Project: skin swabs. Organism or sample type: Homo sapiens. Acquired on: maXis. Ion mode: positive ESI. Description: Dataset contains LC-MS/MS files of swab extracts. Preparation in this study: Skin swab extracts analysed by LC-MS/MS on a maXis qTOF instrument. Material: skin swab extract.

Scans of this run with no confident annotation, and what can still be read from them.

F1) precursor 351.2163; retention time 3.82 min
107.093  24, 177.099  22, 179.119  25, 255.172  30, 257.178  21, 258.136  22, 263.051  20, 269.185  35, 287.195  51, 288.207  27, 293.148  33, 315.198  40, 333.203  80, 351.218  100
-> The ion is C20H31O5+. Much of the strong signal is not assigned to this ion.

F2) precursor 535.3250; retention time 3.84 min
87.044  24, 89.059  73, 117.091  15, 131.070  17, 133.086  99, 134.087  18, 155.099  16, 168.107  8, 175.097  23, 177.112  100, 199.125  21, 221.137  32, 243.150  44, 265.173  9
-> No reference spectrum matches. No formula scored well. Fragments with one fitting formula: 89.059 C4H9O2+, 87.044 C4H7O2+. Often a marker: 89.059 (polyethylene glycol unit); isomers are possible.

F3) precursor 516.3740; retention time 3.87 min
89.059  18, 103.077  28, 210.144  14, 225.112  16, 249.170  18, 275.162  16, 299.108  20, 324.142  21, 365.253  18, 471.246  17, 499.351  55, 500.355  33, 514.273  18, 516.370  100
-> Ion formula probably C24H54NO10+. The call may need more than this one scan.

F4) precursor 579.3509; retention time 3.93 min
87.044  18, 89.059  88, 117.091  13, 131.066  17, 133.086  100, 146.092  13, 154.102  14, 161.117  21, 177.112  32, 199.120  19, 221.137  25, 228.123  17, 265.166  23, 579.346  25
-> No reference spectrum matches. No formula scored well. Fragments with one fitting formula: 89.059 C4H9O2+, 87.044 C4H7O2+. Often a marker: 89.059 (polyethylene glycol unit); isomers are possible.

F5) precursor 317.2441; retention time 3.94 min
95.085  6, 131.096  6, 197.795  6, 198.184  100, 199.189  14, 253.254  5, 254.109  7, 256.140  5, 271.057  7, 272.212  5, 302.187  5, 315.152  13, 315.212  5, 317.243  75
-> Ion formula probably C16H33N2O4+. A better scan would help confirm this. Confidence 0.80.
Annotated peaks: 317.243 precursor; 198.184 C12H24NO+ loss of C4H9NO3; 95.085 C7H11+

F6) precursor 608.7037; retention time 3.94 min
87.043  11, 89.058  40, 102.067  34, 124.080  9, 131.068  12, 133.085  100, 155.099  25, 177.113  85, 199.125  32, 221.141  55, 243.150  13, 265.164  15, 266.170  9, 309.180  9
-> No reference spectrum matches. No formula scored well. Fragments with one fitting formula: 89.058 C4H9O2+, 87.043 C4H7O2+. Often a marker: 89.058 (polyethylene glycol unit); isomers are possible.

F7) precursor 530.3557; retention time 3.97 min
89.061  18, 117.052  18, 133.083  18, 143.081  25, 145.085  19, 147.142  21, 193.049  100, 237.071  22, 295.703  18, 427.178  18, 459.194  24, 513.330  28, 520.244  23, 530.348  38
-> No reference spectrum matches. No formula scored well. Neutral losses: NH3 to 513.330. Fragments with one fitting formula: 89.061 C4H9O2+. Often a marker: 89.061 (polyethylene glycol unit); isomers are possible.

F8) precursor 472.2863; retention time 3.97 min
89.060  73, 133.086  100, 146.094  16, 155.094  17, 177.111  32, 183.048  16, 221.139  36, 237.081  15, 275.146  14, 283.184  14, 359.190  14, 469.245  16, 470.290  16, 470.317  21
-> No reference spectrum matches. No formula scored well. Fragments with one fitting formula: 89.060 C4H9O2+. Often a marker: 89.060 (polyethylene glycol unit); isomers are possible.

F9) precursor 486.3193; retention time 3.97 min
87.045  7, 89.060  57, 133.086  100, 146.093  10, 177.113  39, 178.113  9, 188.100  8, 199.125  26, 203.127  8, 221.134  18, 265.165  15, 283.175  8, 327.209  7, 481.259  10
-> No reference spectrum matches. No formula scored well. Fragments with one fitting formula: 89.060 C4H9O2+, 87.045 C4H7O2+. Often a marker: 89.060 (polyethylene glycol unit); isomers are possible.

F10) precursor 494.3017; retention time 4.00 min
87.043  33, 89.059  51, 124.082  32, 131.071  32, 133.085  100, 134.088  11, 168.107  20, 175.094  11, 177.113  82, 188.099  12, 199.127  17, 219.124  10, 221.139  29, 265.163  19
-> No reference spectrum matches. No formula scored well. Fragments with one fitting formula: 89.059 C4H9O2+, 87.043 C4H7O2+. Often a marker: 89.059 (polyethylene glycol unit); isomers are possible.

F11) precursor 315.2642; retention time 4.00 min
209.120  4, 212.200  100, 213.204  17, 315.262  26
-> The ion is C17H35N2O3+. A better scan would help confirm this. Confidence 0.97.
Candidates for C17H34N2O3 [M+H]+, with the chance of each: 0.48 2-[3-(decanoylamino)propyl-dimethylazaniumyl]acetate, CCCCCCCCCC(=O)NCCC[N+](C)(C)CC(=O)[O-]; 0.52 other
Annotated peaks: 315.262 precursor; 212.200 C13H26NO+ loss of C4H9NO2

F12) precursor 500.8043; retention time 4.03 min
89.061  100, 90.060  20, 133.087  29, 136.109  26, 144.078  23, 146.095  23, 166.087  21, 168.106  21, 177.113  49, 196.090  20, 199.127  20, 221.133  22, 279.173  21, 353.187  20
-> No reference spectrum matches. No formula scored well. Fragments with one fitting formula: 89.061 C4H9O2+. Often a marker: 89.061 (polyethylene glycol unit); isomers are possible.

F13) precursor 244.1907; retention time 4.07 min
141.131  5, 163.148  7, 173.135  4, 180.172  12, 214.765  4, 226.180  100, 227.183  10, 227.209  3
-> Likely formula C13H25NO3 ([M+H]+, ion C13H26NO3+). A better scan would help confirm this. Confidence 0.83.
Candidates for C13H25NO3 [M+H]+, with the chance of each: 0.19 N-Undecanoylglycine, CCCCCCCCCCC(=O)NCC(=O)O; 0.81 other
Annotated peaks: 226.180 C13H24NO2+ loss of H2O; 163.148 C12H19+ loss of CH7NO3

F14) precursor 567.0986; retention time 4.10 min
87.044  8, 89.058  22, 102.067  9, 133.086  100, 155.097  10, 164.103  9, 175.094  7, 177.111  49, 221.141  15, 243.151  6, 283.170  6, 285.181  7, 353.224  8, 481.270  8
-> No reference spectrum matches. No formula scored well. Fragments with one fitting formula: 89.058 C4H9O2+, 87.044 C4H7O2+. Often a marker: 89.058 (polyethylene glycol unit); isomers are possible.

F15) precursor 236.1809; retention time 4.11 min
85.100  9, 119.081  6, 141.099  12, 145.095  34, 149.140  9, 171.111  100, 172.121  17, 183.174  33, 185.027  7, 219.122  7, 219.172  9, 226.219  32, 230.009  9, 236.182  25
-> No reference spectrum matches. No formula scored well. Fragments with one fitting formula: 149.140 C5H17N4O+, 85.100 C6H13+.

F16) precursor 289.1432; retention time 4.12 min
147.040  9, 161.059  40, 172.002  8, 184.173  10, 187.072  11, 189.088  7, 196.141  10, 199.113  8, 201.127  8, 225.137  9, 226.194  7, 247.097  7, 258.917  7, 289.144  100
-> Ion formula probably C17H21O4+.

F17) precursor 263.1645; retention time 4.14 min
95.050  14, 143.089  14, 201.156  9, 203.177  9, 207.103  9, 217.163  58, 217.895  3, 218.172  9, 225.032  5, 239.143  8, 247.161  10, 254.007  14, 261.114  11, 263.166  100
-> Ion formula probably C16H23O3+. A better scan would help confirm this.

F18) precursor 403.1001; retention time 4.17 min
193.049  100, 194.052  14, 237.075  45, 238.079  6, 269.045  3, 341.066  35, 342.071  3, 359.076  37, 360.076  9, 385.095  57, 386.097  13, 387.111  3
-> [M+H]+ of C20H18O9; best candidate, uncertain: O=C(O)c1ccc(C(=O)OCCOC(=O)c2ccc(C(=O)OCCO)cc2)cc1. Likely class: Benzene and substituted derivatives. A better scan would help confirm this. Confidence 0.51.
Candidates for C20H18O9 [M+H]+, with the chance of each: 0.51 O=C(O)c1ccc(C(=O)OCCOC(=O)c2ccc(C(=O)OCCO)cc2)cc1; 0.03 O=C(O)c1ccc(C(=O)OCCOCCOC(=O)c2ccc(C(=O)O)cc2)cc1; 0.46 other
Annotated peaks: 385.095 C20H17O8+ loss of H2O; 359.076 C18H15O8+ loss of C2H4O; 341.066 C18H13O7+ loss of C2H6O2; 237.075 C12H13O5+ loss of C8H6O4; 193.049 C10H9O4+

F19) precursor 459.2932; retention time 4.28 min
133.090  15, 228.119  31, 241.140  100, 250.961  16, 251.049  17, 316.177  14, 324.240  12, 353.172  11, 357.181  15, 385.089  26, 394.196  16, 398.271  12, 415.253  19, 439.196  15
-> The ion is C22H44NaO8+. This ion alone may not settle the call. Much of the strong signal is not assigned to this ion.

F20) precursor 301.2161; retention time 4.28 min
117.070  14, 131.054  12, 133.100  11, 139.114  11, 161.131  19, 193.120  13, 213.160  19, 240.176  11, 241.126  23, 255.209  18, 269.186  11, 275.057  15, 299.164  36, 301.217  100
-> Ion formula probably C20H29O2+. A better scan would help confirm this. Much of the strong signal is not assigned to this ion.

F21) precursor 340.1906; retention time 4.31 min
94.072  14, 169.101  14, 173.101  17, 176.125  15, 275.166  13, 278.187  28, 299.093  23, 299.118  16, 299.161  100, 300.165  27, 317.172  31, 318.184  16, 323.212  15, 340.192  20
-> Ion formula probably C21H26NO3+. Much of the strong signal is not assigned to this ion.

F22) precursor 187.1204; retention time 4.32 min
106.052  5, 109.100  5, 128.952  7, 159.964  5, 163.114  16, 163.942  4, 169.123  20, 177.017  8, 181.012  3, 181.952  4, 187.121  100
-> The ion is C10H16N2Na+. This ion alone may not settle the call.

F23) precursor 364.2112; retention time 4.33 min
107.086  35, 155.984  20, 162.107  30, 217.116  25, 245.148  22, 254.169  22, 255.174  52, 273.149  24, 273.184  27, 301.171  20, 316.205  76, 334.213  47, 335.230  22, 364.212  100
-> Ion formula probably C20H30NO5+. A better scan would help confirm this.

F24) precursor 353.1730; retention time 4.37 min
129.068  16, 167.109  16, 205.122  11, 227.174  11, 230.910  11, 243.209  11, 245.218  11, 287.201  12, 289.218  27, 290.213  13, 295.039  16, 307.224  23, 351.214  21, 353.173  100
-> The ion is C20H26NaO4+. This ion alone may not settle the call. Much of the strong signal is not assigned to this ion.

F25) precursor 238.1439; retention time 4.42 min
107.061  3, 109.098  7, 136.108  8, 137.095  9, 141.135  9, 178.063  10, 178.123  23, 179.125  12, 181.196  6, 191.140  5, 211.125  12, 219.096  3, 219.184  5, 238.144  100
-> Ion formula probably C13H20NO3+. A better scan would help confirm this.

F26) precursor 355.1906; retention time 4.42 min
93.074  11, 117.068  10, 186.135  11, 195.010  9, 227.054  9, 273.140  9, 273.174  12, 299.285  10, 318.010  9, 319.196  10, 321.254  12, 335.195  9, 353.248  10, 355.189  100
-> Ion formula probably C20H28NaO4+. This ion alone may not settle the call.

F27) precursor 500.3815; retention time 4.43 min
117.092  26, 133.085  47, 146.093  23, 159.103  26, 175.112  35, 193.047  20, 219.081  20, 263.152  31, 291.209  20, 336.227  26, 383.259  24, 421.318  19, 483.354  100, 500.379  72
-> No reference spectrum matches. Tentative formulas, best first: C30H50N3O3+ (79% of fragment height). Neutral losses: NH3 to 483.354.

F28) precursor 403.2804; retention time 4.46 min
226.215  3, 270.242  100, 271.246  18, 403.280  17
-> Ion formula probably C20H39N2O6+. Confidence 0.52.
Candidates for C20H38N2O6 [M+H]+, with the chance of each: 0.43 CCCCCCCCCCCC(=O)N(CCO)CCN(CC(=O)O)CC(=O)O; 0.57 other
Annotated peaks: 403.280 precursor; 270.242 C16H32NO2+ loss of C4H7NO4

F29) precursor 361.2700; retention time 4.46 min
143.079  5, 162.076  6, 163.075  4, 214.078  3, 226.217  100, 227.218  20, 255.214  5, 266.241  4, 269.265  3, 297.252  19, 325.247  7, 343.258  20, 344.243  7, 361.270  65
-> Likely formula C18H36N2O5 ([M+H]+, ion C18H37N2O5+). Confidence 0.75.
Candidates for C18H36N2O5 [M+H]+, with the chance of each: 0.50 CCCCCCCCCCCC(=O)NCCN(CC(=O)O)C(O)CO; 0.50 other
Annotated peaks: 361.270 precursor; 344.243 C18H34NO5+ loss of NH3; 343.258 C18H35N2O4+ loss of H2O; 325.247 C18H33N2O3+ loss of 2 H2O; 297.252 C17H33N2O2+ loss of CH2O2 + H2O; 226.217 C14H28NO+ loss of C4H9NO4; 162.076 C6H12NO4+ loss of C12H25NO
